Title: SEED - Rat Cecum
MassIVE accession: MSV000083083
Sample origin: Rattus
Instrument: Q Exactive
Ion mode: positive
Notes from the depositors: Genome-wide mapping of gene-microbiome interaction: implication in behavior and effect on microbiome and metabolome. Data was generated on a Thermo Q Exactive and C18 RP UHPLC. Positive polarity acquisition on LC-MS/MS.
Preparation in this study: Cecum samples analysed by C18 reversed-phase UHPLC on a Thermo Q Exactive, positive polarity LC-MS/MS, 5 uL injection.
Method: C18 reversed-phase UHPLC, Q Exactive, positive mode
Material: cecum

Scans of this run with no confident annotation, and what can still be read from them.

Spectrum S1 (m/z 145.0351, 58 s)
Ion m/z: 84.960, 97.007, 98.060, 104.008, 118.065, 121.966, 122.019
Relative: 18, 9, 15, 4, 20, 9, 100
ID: Formula: undetermined. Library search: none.

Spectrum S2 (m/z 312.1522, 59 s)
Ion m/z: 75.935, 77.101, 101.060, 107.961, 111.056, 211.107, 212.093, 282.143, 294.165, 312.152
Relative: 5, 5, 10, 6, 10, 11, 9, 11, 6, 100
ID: Best ion formula, uncertain: C12H23N3NaO5+. This scan alone may not settle the call. (p = 0.82).
Possible structures for C12H23N3O5 [M+Na]+ (probability): 0.25 Ser-Ala-Leu, CC(C)CC(NC(=O)C(C)NC(=O)C(N)CO)C(=O)O; 0.07 Ser-Leu-Ala, CC(C)CC(NC(=O)C(N)CO)C(=O)NC(C)C(=O)O; 0.68 none of these
Assigned peaks: 101.060 = C5H9O2+; 111.056 = C5H7N2O+; 211.107 = C10H15N2O3+; 282.143 = C11H21N3NaO4+ loss of CH2O; 312.152 = precursor

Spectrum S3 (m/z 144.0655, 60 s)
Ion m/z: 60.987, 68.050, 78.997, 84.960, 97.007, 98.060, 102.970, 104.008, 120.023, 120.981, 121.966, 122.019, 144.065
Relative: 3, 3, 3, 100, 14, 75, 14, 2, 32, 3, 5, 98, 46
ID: Best ion formula, uncertain: C6H10NO3+. The call may need more than this one scan. Much of the strong signal is not assigned to this ion.

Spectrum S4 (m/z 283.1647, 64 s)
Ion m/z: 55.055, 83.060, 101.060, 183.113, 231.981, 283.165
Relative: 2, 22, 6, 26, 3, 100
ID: Best ion formula, uncertain: C14H23N2O4+. (p = 0.62).
Possible structures for C14H23N2O4 [M]+ (probability): 0.16 Cc1n(CCCCC(=O)O)cc[n+]1CCCCC(=O)O (in silico); 0.84 none of these
Assigned peaks: 55.055 = C4H7+; 83.060 = C4H7N2+; 101.060 = C5H9O2+; 183.113 = C9H15N2O2+; 283.165 = precursor

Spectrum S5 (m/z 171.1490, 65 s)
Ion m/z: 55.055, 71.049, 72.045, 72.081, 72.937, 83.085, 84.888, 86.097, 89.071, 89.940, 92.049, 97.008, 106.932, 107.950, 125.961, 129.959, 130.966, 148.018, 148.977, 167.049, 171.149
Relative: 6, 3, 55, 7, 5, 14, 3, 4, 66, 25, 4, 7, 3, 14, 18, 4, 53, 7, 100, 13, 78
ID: Best ion formula, uncertain: C9H19N2O+.

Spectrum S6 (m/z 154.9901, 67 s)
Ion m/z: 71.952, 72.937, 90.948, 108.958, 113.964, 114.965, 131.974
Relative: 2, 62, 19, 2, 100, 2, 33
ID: Likely inorganic or metal-containing ion. (p = 0.80)

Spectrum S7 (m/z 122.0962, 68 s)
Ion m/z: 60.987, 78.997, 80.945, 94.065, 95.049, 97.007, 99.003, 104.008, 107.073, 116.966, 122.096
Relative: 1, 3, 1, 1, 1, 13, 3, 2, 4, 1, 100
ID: Ion C8H12N+, likely [M+H]+ of C8H11N; structure open.

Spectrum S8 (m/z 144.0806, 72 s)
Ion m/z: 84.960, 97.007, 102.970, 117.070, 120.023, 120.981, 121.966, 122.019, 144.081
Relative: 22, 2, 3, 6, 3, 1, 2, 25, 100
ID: Likely inorganic or metal-containing ion. This scan alone may not settle the call. (p = 0.78)

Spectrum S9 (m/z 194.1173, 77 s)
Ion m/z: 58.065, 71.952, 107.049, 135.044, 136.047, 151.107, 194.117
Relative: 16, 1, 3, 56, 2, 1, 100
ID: Tentatively (4-carboxyphenyl)methyl-trimethylazanium, C[N+](C)(C)Cc1ccc(C(=O)O)cc1 (C11H16NO2, [M]+). (p = 0.57).
Possible structures for C11H16NO2 [M]+ (probability): 0.57 (4-carboxyphenyl)methyl-trimethylazanium, C[N+](C)(C)Cc1ccc(C(=O)O)cc1; 0.06 (3-carboxyphenyl)methyl-trimethylazanium, C[N+](C)(C)Cc1cccc(C(=O)O)c1; 0.37 none of these
Assigned peaks: 58.065 = C3H8N+; 107.049 = C7H7O+ loss of C4H9NO; 135.044 = C8H7O2+ loss of C3H9N; 194.117 = precursor

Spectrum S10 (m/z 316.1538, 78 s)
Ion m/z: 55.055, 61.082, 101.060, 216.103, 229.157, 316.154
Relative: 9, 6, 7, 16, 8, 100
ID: Ion formula C18H22NO4+; adduct and structure open. This scan alone may not settle the call.

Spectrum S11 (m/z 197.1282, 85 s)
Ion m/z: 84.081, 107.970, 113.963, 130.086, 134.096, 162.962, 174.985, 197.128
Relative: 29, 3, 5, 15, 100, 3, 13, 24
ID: Likely alpha-Amino-1H-pyrrole-1-hexanoic acid, NC(CCCCn1cccc1)C(=O)O (C10H16N2O2, [M+H]+). (p = 0.72).
Possible structures for C10H16N2O2 [M+H]+ (probability): 0.72 alpha-Amino-1H-pyrrole-1-hexanoic acid, NC(CCCCn1cccc1)C(=O)O; 0.28 none of these
Assigned peaks: 84.081 = C5H10N+; 130.086 = C6H12NO2+ (*CCCCC(N)C(=O)O); 134.096 = C9H12N+ loss of CH5NO2; 197.128 = precursor

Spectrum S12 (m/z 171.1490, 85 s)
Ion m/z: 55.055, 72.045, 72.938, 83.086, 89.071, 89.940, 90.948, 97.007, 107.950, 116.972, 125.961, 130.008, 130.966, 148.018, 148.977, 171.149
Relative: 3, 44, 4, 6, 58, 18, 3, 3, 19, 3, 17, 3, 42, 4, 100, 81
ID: Best ion formula, uncertain: C9H19N2O+. Much of the strong signal is not assigned to this ion.

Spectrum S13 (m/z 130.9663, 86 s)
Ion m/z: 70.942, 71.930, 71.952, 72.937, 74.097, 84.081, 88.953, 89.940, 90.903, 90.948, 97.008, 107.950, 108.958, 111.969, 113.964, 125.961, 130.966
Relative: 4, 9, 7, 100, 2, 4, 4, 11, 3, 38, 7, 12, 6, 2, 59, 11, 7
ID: Likely inorganic or metal-containing ion. (p = 0.80)

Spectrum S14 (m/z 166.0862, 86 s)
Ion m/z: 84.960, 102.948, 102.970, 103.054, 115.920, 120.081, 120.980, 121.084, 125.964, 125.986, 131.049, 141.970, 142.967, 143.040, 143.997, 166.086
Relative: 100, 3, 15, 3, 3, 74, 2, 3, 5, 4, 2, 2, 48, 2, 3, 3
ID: Ion formula C9H12NO2+; adduct and structure open. Much of the strong signal is not assigned to this ion.

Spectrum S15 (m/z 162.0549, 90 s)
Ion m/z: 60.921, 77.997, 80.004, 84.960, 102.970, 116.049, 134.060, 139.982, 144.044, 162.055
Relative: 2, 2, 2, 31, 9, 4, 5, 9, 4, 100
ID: Best ion formula, uncertain: C9H8NO2+.

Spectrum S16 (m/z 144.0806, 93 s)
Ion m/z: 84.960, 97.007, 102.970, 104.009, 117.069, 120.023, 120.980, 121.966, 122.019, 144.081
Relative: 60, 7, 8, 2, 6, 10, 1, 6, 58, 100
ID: Likely inorganic or metal-containing ion. This scan alone may not settle the call. (p = 0.78)
